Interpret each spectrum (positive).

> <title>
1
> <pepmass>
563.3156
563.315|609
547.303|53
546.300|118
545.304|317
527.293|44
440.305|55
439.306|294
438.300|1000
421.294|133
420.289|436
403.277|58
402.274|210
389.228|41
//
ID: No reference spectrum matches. Ranked ion formulas (unconfirmed): C26H47N2O11+ (86% of fragment height); C33H43N2O6+ (91% of fragment height); C33H41F2N4O2+ (92% of fragment height). Neutral losses: H2O to 545.304. RT = 221 s

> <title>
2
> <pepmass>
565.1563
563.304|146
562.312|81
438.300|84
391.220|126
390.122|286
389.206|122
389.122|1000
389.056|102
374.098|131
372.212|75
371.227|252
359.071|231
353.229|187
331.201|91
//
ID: Ion formula probably C26H29O14+. (p = 0.85). RT = 228 s.
Peak formulas, by exact mass: 389.122 C20H21O8+; 359.071 C18H15O8+

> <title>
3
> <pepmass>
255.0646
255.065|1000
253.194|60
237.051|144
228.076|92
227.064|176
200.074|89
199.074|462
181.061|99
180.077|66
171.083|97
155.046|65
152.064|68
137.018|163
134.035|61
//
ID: Composition C15H11O4+; not identified further. RT = 229 s

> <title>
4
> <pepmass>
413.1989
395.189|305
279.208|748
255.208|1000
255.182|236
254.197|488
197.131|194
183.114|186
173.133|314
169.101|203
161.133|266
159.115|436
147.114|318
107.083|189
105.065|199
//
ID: Ion formula probably C21H33O6S+. This ion alone may not settle the call. (p = 0.58). RT = 234 s.
Peak formulas, by exact mass: 395.189 C21H31O5S+; 255.208 C19H27+; 197.131 C15H17+; 183.114 C14H15+; 169.101 C13H13+; 161.133 C12H17+; 159.115 C12H15+

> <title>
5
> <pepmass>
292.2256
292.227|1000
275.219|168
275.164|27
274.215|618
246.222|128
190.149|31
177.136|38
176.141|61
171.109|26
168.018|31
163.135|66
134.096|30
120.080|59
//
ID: Ion formula probably C18H30NO2+. This scan alone may not settle the call. (p = 0.69). RT = 257 s.
Peak formulas, by exact mass: 292.227 precursor; 274.215 C18H28NO+; 246.222 C17H28N+; 176.141 C12H18N+; 134.096 C9H12N+; 120.080 C8H10N+

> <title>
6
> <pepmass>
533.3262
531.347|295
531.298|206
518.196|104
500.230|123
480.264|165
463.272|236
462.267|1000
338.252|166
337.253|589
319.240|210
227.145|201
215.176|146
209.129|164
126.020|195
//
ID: Likely Taurocholic acid, CC(CCC(=O)NCCS(=O)(=O)O)C1CCC2C3C(O)CC4CC(O)CCC4(C)C3CC(O)C12C or a close isomer (C26H45NO7S, [M+NH4]+). (p = 0.84). RT = 263 s.
Ranked candidates for C26H45NO7S [M+NH4]+: CC(CCC(=O)NCCS(=O)(=O)O)C1CCC2C3(O)CCC4CC(O)CCC4(C)C3CC(O)C12C 8%; Taurocholic acid, CC(CCC(=O)NCCS(=O)(=O)O)C1CCC2C3C(O)CC4CC(O)CCC4(C)C3CC(O)C12C 6%; CC1CC(O)CC2CC(O)C3C(CC(O)C4(C)C(C(C)CCC(=O)NCCS(=O)(=O)O)CCC34)C12 4%; CC(CCC(=O)NCCS(=O)(=O)O)C1CCC2C3CC(O)C4CC(O)CCC4(C)C3CC(O)C12C 4%; not listed 78%
Peak formulas, by exact mass: 462.267 C26H40NO4S+; 227.145 C13H23OS+

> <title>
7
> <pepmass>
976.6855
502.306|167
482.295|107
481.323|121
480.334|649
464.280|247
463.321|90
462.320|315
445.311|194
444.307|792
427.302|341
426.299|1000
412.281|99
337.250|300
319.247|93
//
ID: Ion formula probably C54H94N3O12+. This ion alone may not settle the call. (p = 0.76). RT = 293 s.
Peak formulas, by exact mass: 319.247 C17H35O5+

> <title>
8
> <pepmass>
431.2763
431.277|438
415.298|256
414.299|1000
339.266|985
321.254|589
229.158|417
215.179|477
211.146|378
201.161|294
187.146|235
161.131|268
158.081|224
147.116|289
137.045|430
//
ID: Ion formula probably C24H40NaO5+. This scan alone may not settle the call. (p = 0.75). RT = 306 s.
Peak formulas, by exact mass: 431.277 precursor; 215.179 C16H23+; 161.131 C12H17+; 147.116 C11H15+; 137.045 C4H9O5+

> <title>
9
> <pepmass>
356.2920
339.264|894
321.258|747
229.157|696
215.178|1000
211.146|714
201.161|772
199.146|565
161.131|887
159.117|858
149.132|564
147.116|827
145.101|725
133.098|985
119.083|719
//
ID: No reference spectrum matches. Ranked ion formulas (unconfirmed): C19H38N3O3+ (71% of fragment height); C22H39NNaO+ (95% of fragment height). Neutral losses: NH3 to 339.264. RT = 312 s

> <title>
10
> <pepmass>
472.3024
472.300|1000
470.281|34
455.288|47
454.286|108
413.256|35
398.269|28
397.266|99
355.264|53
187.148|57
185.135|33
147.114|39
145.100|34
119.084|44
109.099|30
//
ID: Ion formula probably C26H43NNaO5+. This scan alone may not settle the call. (p = 0.80). RT = 317 s.
Ranked candidates for C26H43NO5 [M+Na]+: glycodeoxycholic acid, CC(CCC(=O)NCC(=O)O)C1CCC2C3CCC4CC(O)CCC4(C)C3CC(O)C12C 18%; Glycohyodeoxycholic acid, CC(CCC(=O)NCC(=O)O)C1CCC2C3CC(O)C4CC(O)CCC4(C)C3CCC12C 4%; not listed 78%
Peak formulas, by exact mass: 472.300 precursor; 454.286 C26H41NNaO4+; 397.266 C24H38NaO3+; 355.264 C24H35O2+; 187.148 C14H19+; 145.100 C11H13+; 119.084 C9H11+

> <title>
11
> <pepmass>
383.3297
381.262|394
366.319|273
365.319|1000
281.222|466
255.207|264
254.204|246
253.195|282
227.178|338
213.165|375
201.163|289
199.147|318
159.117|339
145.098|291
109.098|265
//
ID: C27H43O+; most likely C27H46O3 as [M+H-2H2O]+. No structure assigned. (p = 0.78). RT = 322 s.
Ranked candidates for C27H46O3 [M+H-2H2O]+: CC(C)=CCCC(C)C1CCC2C3C(O)CC4CC(O)CCC4(C)C3CC(O)C12C 11%; not listed 89%
Peak formulas, by exact mass: 365.319 C27H41+; 281.222 C21H29+; 255.207 C19H27+; 253.195 C19H25+; 227.178 C17H23+; 213.165 C16H21+; 201.163 C15H21+; 199.147 C15H19+; 159.117 C12H15+

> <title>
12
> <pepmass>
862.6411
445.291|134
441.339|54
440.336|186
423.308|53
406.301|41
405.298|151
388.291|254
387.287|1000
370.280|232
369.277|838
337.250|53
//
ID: Ion formula probably C50H88NO10+. This ion alone may not settle the call. (p = 0.82). RT = 338 s.
Peak formulas, by exact mass: 440.336 C25H46NO5+; 423.308 C25H43O5+; 405.298 C25H41O4+; 387.287 C25H39O3+; 369.277 C25H37O2+; 337.250 C24H33O+

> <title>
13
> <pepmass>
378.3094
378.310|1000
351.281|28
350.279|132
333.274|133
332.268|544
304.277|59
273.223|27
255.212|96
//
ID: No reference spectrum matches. Ranked ion formulas (unconfirmed): C22H40N3O2+ (80% of fragment height). Neutral losses: C2H4 to 350.279, C2H6O to 332.268. RT = 361 s

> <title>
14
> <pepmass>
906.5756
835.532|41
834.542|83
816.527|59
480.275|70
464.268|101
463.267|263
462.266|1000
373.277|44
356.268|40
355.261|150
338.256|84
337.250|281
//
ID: [M+H]+ of C50H83NO11S; best candidate, uncertain: CC(CCC(=O)OC1CCC2(C)C(C1)CC(O)C1C2CC(O)C2(C)C(C(C)CCC(=O)NCCS(=O)(=O)O)CCC12)C1CCC2C3C(O)CC4CC(O)CCC4(C)C3CC(O)C12C. (p = 0.67). RT = 388 s.
Ranked candidates for C50H83NO11S [M+H]+: CC(CCC(=O)OC1CCC2(C)C(C1)CC(O)C1C2CC(O)C2(C)C(C(C)CCC(=O)NCCS(=O)(=O)O)CCC12)C1CCC2C3C(O)CC4CC(O)CCC4(C)C3CC(O)C12C 67%; CC(CCC(=O)NCCS(=O)(=O)OC1CCC2(C)C(C1)CC(O)C1C2CC(O)C2(C)C(C(C)CCC(=O)O)CCC12)C1CCC2C3C(O)CC4CC(O)CCC4(C)C3CC(O)C12C 12%; not listed 21%
Peak formulas, by exact mass: 835.532 C47H79O10S+; 464.268 C22H42NO7S+; 373.277 C21H41O3S+; 337.250 C24H33O+

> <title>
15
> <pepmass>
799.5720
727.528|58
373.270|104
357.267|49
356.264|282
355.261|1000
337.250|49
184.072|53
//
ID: Tentatively CC(CCC(=O)OC1CCC2(C)C(C1)CC(O)C1C2CC(O)C2(C)C(C(C)CCC(=O)O)CCC12)C1CCC2C3C(O)CC4CC(O)CCC4(C)C3CC(O)C12C or a related isomer (C48H78O9, [M+H]+). (p = 0.51). RT = 419 s.
Ranked candidates for C48H78O9 [M+H]+: CC(CCC(=O)OC1CCC2(C)C(C1)CC(O)C1C2CC(O)C2(C)C(C(C)CCC(=O)O)CCC12)C1CCC2C3C(O)CC4CC(O)CCC4(C)C3CC(O)C12C 29%; CC(CCC(=O)OC(=O)CCC(C)C1CCC2C3C(O)CC4CC(O)CCC4(C)C3CC(O)C12C)C1CCC2C3C(O)CC4CC(O)CCC4(C)C3CC(O)C12C 29%; not listed 42%
Peak formulas, by exact mass: 727.528 C48H71O5+; 373.270 C24H37O3+; 355.261 C24H35O2+; 337.250 C24H33O+

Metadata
Source given for the study: animalia
Acquired on: maXis
Preparation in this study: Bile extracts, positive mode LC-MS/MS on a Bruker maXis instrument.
Material: bile
Method: positive mode LC-MS/MS, maXis
Study: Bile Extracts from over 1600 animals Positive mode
